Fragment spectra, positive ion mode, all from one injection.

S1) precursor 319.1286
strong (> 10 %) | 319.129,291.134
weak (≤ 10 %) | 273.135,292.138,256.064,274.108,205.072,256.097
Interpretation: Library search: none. Ranked ion formulas (unconfirmed): C16H19N2O5+ (74% of fragment height). The first would be C16H18N2O5 as [M+H]+. Neutral losses: CO to 291.134. RT = 239 s

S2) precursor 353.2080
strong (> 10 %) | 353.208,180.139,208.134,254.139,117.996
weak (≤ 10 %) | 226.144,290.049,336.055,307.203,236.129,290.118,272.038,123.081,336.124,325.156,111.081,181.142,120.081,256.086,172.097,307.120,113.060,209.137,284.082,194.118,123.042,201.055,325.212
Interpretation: Best ion formula, uncertain: C18H29N2O5+. Confidence 0.72. RT = 246 s

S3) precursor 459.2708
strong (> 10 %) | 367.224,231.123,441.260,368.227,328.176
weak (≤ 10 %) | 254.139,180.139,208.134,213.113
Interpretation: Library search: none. Ranked ion formulas (unconfirmed): C22H39N2O8+ (92% of fragment height). The first would be C22H38N2O8 as [M+H]+. Neutral losses: H2O to 441.260. RT = 254 s

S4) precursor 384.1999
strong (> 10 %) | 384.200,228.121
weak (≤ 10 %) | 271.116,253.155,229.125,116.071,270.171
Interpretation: C17H31NNaO7+; most likely C17H31NO7 as [M+Na]+. No structure assigned. Another ion of the same compound would help confirm this. Confidence 0.83. RT = 260 s

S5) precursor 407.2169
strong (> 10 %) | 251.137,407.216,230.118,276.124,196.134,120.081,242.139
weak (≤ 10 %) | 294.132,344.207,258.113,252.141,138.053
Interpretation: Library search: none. Ranked ion formulas (unconfirmed): C21H31N2O6+ (84% of fragment height). Fragments with one fitting formula: 120.081 C8H10N+. RT = 266 s

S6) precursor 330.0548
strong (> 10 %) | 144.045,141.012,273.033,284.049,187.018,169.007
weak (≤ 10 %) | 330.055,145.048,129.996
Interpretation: Likely Indolokine A3, O=C(O)CNC(=O)c1csc(C(=O)c2c[nH]c3ccccc23)n1 (C15H11N3O4S, [M+H]+). Confidence 0.78. RT = 273 s.
Ranked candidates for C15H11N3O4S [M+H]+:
Indolokine A3, O=C(O)CNC(=O)c1csc(C(=O)c2c[nH]c3ccccc23)n1, p=78%
other, p=22%

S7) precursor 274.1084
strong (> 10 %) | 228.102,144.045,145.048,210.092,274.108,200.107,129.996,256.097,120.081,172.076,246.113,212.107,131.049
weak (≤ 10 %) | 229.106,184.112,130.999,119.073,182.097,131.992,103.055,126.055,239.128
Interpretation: C15H16NO4+; most likely C15H15NO4 as [M+H]+. No structure assigned. Confidence 0.86. RT = 282 s

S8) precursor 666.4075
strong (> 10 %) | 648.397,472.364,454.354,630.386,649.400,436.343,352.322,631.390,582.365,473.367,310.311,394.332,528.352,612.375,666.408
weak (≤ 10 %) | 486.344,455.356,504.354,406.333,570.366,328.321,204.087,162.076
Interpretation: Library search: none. No formula scored well. Neutral losses: H2O to 648.397, 2 H2O to 630.386, 3 H2O to 612.375. RT = 383 s

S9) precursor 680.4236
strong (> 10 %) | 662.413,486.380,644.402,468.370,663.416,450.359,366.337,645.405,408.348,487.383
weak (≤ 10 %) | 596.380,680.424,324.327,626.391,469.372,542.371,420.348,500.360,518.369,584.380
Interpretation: Best ion formula, uncertain: C33H62NO13+. Confidence 0.72. RT = 404 s

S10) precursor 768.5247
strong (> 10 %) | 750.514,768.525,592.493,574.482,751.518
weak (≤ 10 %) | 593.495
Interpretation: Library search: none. No formula scored well. Neutral losses: H2O to 750.514, C6H8O6 to 592.493. RT = 487 s

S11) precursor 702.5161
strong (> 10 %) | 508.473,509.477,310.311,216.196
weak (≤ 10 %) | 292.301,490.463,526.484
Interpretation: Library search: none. Ranked ion formulas (unconfirmed): C39H76NO5S2+ (94% of fragment height). RT = 514 s

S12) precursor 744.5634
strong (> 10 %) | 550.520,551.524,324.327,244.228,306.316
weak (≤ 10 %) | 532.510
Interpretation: C41H78NO10+; most likely C41H77NO10 as [M+H]+. No structure assigned. Confidence 0.90. RT = 543 s.
Ranked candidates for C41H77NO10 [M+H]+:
CCCCCCCCCCCCC(O)C(=O)NC(COC1OC(C(=O)O)C(O)C(O)C1O)C(O)CCCCCCCCCC1CC1CCCCCC, p=50%
other, p=50%

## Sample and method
Source: Novosphingobium sp. CF614
Mass spectrometer: Q Exactive
Preparation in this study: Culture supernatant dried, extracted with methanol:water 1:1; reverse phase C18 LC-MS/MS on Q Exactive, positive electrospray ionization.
Strain: Novosphingobium sp. CF614
Extract: methanol-water (1:1)
Medium: R2A
Material: culture supernatant
Method: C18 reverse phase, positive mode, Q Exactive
Study: Populus trees 153 microbial isolates
Accession: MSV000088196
